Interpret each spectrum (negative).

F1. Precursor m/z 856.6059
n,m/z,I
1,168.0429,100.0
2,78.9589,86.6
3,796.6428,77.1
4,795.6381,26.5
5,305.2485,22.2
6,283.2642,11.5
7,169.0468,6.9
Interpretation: Likely the lipid PC 38:3 (C46H86NO8P, [M+HCOO]-). The spectrum may be mixed. Observed at 19.8 min. Collision energy 30.
Peak formulas, by exact mass: 78.9589 O3P-; 168.0429 C4H11NO4P-; 283.2642 C18H35O2-; 305.2485 C20H33O2-

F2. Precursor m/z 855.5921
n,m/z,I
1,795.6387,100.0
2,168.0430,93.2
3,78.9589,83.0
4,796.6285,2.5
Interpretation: Tentative composition C47H85NO10P-. What was isolated is the M+1 isotope of that ion. The spectrum may be mixed. Observed at 19.8 min. Collision energy 30.

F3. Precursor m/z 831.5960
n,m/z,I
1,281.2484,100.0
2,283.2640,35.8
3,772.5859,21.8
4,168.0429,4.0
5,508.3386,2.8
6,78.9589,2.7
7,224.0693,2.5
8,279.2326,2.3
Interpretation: Likely the lipid PC 36:2 (C44H84NO8P, [M+HCOO]-). What was isolated is the M+1 isotope of that ion. Observed at 19.8 min. Collision energy 30.

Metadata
Mass spectrometer: Thermo Q Exactive Orbitrap
Method: negative mode
Run type: pooled QC
Run details: treatment: Control Diet; material: Heart; chromatography: Reversed phase; Imtakt Cadenza CD-C18 (150 x 2.1mm, 3um); genotype: CHCHD10 S55L Het
Project: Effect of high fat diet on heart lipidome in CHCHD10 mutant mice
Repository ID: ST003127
